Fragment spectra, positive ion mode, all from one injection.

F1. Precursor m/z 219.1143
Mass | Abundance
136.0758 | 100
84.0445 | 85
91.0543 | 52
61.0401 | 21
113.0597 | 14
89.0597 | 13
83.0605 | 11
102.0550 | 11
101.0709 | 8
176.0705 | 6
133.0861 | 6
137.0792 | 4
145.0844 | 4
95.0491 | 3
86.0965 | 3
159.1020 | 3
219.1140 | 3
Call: Fragments with one fitting formula: 136.0758 C8H10NO+, 91.0543 C7H7+, 84.0445 C4H6NO+. Observed at 90 s.

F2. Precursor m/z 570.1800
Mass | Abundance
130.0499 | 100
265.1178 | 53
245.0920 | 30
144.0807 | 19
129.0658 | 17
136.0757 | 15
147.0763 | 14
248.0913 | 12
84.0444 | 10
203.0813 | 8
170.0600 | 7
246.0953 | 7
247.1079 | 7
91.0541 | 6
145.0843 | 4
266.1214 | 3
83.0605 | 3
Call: Fragments with one fitting formula: 144.0807 C10H10N+, 130.0499 C5H8NO3+, 129.0658 C5H9N2O2+. Observed at 92 s.

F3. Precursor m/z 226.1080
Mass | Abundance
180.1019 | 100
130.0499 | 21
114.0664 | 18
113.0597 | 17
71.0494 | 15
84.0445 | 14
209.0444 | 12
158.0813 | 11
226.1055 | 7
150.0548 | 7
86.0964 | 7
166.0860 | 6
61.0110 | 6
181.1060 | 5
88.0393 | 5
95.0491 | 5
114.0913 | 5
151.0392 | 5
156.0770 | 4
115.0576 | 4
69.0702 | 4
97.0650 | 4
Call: Likely formula C11H17NO5 ([M+H-H2O]+, ion C11H16NO4+). Likely class: Carboxylic acids and derivatives. This scan alone may not settle the call. Estimated probability 0.78. Observed at 101 s.
Possible structures for C11H17NO5 [M+H-H2O]+ (probability): 2-(hex-2-enoylamino)pentanedioic acid, CCCC=CC(=O)NC(CCC(=O)O)C(=O)O (in silico), p=16%; none of these, p=84%

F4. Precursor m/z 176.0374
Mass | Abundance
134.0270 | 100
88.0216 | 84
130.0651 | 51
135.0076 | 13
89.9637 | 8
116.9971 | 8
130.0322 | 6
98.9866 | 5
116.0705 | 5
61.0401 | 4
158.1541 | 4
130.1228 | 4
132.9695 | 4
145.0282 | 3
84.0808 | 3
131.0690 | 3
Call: [M+H]+ of C6H9NO3S, probably CC(=O)N1CSCC1C(=O)O. Likely class: Carboxylic acids and derivatives. Estimated probability 0.75. Observed at 103 s.
Possible structures for C6H9NO3S [M+H]+ (probability): CC(=O)N1CSCC1C(=O)O, p=75%; none of these, p=25%

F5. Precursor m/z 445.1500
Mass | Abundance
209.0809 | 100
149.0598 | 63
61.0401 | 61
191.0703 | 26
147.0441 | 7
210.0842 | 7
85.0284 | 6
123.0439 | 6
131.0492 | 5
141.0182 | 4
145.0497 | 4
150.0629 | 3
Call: Tentative formulas, best first: C24H21N4O5+ (95% of fragment height). Fragments with one fitting formula: 123.0439 C7H7O2+, 85.0284 C4H5O2+. Observed at 103 s.

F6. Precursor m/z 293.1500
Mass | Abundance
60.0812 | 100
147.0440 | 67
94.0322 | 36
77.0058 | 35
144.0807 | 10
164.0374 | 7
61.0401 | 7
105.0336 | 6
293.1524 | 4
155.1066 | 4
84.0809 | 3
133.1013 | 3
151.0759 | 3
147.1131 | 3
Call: Likely formula C15H20N2O4 ([M+H]+, ion C15H21N2O4+). This scan alone may not settle the call. Estimated probability 0.86. Observed at 104 s.

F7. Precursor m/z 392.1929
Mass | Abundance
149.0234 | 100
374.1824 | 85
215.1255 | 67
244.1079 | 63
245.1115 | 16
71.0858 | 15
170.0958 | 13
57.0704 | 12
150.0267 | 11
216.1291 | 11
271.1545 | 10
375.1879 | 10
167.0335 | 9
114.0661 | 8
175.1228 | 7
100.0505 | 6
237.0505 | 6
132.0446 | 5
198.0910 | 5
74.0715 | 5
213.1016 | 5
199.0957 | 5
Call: Tentative formulas, best first: C18H26N5O5+ (92% of fragment height). Top candidate: [M+H]+ of C18H25N5O5. If C18H26N5O5+: main product ions: 374.1824 C18H24N5O4+, 244.1079 C13H14N3O2+, 170.0958 C12H12N+, 149.0234 C8H5O3+, 71.0858 C5H11+, 57.0704 C4H9+. Mass differences fit H2O to 374.1824. Observed at 119 s.

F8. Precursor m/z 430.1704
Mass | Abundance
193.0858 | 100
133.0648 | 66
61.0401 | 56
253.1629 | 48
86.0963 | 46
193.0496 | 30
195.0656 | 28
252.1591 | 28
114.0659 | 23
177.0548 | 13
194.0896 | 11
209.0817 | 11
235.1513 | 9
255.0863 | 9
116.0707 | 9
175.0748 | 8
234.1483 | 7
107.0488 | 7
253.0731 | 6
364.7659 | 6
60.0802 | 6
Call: Fragments with one fitting formula: 116.0707 C5H10NO2+, 114.0659 C4H8N3O+, 86.0963 C5H12N+. Observed at 121 s.

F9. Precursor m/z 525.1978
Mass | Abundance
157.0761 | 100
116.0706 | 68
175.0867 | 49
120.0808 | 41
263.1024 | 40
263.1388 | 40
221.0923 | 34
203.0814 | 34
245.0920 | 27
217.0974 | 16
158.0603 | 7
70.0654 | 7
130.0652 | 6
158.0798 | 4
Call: Tentative composition C26H29N4O8+. Estimated probability 0.65. Observed at 123 s.
Possible structures for C13H14N2O4 [2M+H]+ (probability): CC(=O)N1C(C(=O)O)CC2(O)c3ccccc3NC12, p=21%; 2-acetamido-3-(1-hydroxyindol-3-yl)propanoic acid, CC(=O)NC(Cc1cn(O)c2ccccc12)C(=O)O, p=8%; O-acetyl tryptophol, CC(=O)OC(=O)C(N)Cc1cn(O)c2ccccc12, p=3%; none of these, p=68%

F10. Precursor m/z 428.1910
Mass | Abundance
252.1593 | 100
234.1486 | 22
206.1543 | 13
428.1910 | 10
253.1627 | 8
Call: Tentative composition C20H30NO9+. Estimated probability 0.53. Observed at 125 s.

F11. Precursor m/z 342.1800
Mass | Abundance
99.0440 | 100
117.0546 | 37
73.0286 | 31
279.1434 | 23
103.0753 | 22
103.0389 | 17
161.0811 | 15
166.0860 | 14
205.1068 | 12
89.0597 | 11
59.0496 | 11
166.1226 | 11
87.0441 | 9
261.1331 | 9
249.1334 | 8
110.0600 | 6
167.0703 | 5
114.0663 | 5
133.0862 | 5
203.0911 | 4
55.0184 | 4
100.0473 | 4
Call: Fragments with one fitting formula: 117.0546 C5H9O3+, 99.0440 C5H7O2+, 73.0286 C3H5O2+. Observed at 128 s.

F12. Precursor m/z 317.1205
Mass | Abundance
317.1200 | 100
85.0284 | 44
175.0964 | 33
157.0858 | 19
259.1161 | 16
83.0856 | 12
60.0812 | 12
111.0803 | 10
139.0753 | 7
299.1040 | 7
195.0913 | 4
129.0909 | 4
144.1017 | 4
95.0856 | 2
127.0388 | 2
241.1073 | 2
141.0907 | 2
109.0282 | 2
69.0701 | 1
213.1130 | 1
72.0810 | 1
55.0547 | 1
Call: Tentative composition C12H22NaO8+. Estimated probability 0.63. Observed at 133 s.

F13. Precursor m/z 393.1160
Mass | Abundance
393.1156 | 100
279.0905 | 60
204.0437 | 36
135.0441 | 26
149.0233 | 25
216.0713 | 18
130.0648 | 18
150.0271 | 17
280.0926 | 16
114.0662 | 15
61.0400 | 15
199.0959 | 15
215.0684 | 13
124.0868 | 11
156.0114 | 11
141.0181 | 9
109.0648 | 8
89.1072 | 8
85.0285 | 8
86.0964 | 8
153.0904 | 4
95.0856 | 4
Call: Fragments with one fitting formula: 130.0648 C9H8N+, 124.0868 C6H10N3+, 114.0662 C4H8N3O+. Observed at 136 s.

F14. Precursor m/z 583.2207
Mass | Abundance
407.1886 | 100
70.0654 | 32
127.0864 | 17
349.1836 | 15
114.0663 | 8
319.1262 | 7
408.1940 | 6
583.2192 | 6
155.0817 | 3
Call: Mass differences fit C6H8O6 to 407.1886. Fragments with one fitting formula: 127.0864 C6H11N2O+, 70.0654 C4H8N+. Observed at 144 s.

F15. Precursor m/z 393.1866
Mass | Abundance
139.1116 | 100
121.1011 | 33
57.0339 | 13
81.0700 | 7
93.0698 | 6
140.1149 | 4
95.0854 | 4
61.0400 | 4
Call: Tentative composition C16H29N2O9+. Another ion of the same compound would help confirm this. Estimated probability 0.58. Observed at 156 s.

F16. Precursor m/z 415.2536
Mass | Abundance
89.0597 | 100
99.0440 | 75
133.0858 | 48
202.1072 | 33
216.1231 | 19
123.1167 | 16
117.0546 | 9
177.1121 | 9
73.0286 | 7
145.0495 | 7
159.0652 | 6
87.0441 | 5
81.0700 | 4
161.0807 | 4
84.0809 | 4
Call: [M+H]+ of C18H38O10, probably Nonaethylene glycol, OCCOCCOCCOCCOCCOCCOCCOCCOCCO. Estimated probability 0.76. Observed at 157 s.
Possible structures for C18H38O10 [M+H]+ (probability): Nonaethylene glycol, OCCOCCOCCOCCOCCOCCOCCOCCOCCO, p=76%; none of these, p=24%

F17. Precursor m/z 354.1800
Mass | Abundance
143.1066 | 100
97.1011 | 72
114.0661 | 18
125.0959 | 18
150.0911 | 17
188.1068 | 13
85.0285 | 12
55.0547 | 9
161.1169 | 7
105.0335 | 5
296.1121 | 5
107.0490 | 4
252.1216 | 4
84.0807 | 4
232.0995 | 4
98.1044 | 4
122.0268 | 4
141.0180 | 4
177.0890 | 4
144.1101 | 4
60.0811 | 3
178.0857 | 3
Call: Tentative formulas, best first: C20H24N3O3+ (82% of fragment height). Fragments with one fitting formula: 143.1066 C8H15O2+, 114.0661 C4H8N3O+, 97.1011 C7H13+. Observed at 164 s.

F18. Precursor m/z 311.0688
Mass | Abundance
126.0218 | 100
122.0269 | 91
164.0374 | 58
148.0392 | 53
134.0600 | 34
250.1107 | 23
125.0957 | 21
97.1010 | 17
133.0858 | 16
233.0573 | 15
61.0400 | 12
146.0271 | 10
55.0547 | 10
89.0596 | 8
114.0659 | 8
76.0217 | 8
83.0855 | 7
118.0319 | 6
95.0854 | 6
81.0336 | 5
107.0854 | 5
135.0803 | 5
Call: Likely formula C13H14N2O5S ([M+H]+, ion C13H15N2O5S+). Likely class: Carboxylic acids and derivatives. This scan alone may not settle the call. Estimated probability 0.88. Observed at 166 s.

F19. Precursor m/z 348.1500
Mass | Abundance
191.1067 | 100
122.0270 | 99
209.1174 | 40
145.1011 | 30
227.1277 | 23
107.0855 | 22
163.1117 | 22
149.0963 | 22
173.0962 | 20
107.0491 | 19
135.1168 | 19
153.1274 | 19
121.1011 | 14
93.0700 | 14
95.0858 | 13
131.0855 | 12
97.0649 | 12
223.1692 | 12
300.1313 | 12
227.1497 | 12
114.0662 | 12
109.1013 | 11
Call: Fragments with one fitting formula: 145.1011 C11H13+, 107.0855 C8H11+, 107.0491 C7H7O+. Observed at 172 s.

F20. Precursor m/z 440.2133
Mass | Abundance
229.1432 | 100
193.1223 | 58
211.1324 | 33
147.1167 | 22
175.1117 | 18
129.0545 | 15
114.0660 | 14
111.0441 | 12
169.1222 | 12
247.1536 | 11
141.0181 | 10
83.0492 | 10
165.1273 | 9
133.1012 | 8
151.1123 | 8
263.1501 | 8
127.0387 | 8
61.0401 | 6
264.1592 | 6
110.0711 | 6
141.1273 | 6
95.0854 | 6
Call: Tentative formulas, best first: C19H30N5O7+ (100% of fragment height). Fragments with one fitting formula: 147.1167 C11H15+, 129.0545 C6H9O3+, 114.0660 C4H8N3O+. Observed at 177 s.

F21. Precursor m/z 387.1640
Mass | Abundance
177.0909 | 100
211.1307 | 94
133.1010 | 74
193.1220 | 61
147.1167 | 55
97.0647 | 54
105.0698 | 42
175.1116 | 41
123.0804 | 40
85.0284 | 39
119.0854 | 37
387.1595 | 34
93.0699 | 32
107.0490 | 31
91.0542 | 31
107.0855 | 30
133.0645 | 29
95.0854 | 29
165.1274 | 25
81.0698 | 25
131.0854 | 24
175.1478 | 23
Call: Fragments with one fitting formula: 147.1167 C11H15+, 133.1010 C10H13+, 97.0647 C6H9O+. Observed at 180 s.

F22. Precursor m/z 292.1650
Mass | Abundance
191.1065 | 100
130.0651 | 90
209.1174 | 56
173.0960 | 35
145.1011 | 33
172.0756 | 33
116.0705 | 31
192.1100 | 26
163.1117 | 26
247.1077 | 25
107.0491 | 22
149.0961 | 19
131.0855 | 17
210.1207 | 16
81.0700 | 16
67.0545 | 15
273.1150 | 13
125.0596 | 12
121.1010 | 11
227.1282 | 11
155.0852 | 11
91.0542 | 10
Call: Likely formula C15H18N2O3 ([M+NH4]+, ion C15H22N3O3+). Estimated probability 0.85. Observed at 181 s.

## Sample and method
Species: Homo sapiens
Instrument: Q Exactive
Preparation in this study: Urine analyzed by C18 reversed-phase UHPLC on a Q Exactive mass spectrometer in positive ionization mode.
Method: C18 RP-UHPLC positive mode, Q Exactive
Clinical group: healthy
Material: urine
Study: SEED Grants - - Urine
